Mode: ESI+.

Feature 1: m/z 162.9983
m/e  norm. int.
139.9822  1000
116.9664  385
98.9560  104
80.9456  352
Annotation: Likely inorganic or metal-containing ion. Estimated probability 0.80. Elutes at 344 s.

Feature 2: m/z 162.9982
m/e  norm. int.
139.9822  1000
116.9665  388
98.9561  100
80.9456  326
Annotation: Likely inorganic or metal-containing ion. Estimated probability 0.80. Elutes at 344 s.

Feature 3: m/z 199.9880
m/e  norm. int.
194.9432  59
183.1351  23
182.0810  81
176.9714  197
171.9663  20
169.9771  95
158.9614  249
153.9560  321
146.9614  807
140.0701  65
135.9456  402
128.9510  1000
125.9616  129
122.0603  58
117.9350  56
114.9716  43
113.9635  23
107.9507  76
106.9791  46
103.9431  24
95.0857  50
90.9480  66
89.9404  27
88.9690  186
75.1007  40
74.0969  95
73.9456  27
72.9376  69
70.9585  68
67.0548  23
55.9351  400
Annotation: Likely inorganic or metal-containing ion. Estimated probability 0.80. Elutes at 344 s.

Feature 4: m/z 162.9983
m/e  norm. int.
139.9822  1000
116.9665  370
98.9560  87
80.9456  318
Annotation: Likely inorganic or metal-containing ion. Estimated probability 0.80. Elutes at 345 s.

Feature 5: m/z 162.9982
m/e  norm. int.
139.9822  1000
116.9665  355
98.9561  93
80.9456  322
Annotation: Likely inorganic or metal-containing ion. Estimated probability 0.80. Elutes at 346 s.

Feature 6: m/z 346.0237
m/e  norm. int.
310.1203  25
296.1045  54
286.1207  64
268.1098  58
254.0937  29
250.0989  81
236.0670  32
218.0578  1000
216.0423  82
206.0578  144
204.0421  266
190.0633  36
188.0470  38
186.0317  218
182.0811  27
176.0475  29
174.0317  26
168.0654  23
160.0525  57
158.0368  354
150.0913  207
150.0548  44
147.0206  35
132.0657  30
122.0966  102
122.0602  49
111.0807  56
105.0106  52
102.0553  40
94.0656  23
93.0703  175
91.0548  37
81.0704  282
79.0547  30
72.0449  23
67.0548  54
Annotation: Likely calcium adduct ion: CaC14H12NO7+. Estimated probability 0.53. Elutes at 346 s.

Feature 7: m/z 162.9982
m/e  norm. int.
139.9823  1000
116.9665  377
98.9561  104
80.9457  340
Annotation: Likely inorganic or metal-containing ion. Estimated probability 0.80. Elutes at 348 s.

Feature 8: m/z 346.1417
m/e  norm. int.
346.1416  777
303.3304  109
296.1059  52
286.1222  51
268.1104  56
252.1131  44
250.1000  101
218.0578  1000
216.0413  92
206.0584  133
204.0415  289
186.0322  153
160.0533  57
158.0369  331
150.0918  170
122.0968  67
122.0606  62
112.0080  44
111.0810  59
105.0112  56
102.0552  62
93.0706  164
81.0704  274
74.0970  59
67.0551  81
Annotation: [M+H]+ of C16H24ClNO5; a weak lead is COC(=O)C1(C(O)C2C=CCCC2)NC(=O)C(CCCl)C1(C)O or something close to it. Class: Carboxylic acids and derivatives. Estimated probability 0.52. Elutes at 348 s.
Candidates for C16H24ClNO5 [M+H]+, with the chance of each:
COC(=O)C1(C(O)C2C=CCCC2)NC(=O)C(CCCl)C1(C)O 42%
not listed 58%

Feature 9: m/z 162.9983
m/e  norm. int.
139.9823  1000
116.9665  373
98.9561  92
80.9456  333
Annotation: Likely inorganic or metal-containing ion. Estimated probability 0.80. Elutes at 349 s.

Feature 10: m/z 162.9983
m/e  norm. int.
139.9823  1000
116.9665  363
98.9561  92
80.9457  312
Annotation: Likely inorganic or metal-containing ion. Estimated probability 0.80. Elutes at 349 s.

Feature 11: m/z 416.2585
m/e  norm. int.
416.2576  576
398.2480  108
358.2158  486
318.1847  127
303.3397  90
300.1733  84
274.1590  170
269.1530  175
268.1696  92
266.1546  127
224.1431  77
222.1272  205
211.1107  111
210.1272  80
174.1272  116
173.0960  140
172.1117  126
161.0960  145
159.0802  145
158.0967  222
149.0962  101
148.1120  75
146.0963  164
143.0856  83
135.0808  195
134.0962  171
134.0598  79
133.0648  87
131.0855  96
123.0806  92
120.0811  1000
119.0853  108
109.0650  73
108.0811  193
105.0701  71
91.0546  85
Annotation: [M+H]+ of C28H33NO2; best candidate, uncertain: Metapristone, CC#CC1(O)CCC2C3CCC4=CC(=O)CCC4=C3C(c3ccc(NC)cc3)CC21C. Class: Steroids and steroid derivatives. Estimated probability 0.61. Elutes at 351 s.
Candidates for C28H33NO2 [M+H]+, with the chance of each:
Metapristone, CC#CC1(O)CCC2C3CCC4=CC(=O)CCC4=C3C(c3ccc(NC)cc3)CC21C 61%
not listed 39%

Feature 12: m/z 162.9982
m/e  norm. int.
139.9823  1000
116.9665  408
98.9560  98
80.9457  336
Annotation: Likely inorganic or metal-containing ion. Estimated probability 0.80. Elutes at 351 s.

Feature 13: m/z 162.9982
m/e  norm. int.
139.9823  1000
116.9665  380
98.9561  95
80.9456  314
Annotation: Likely inorganic or metal-containing ion. Estimated probability 0.80. Elutes at 352 s.

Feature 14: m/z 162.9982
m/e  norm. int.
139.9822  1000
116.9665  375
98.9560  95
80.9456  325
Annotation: Likely inorganic or metal-containing ion. Estimated probability 0.80. Elutes at 355 s.

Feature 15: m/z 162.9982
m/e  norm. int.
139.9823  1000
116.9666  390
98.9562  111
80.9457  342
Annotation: Likely inorganic or metal-containing ion. Estimated probability 0.80. Elutes at 356 s.

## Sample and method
Instrument: Q Exactive HF
Preparation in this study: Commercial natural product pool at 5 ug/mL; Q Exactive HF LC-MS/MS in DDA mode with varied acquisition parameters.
Dose: 5 ug/mL
Method: DDA, dynamic exclusion off
Material: commercial natural products pool
Title: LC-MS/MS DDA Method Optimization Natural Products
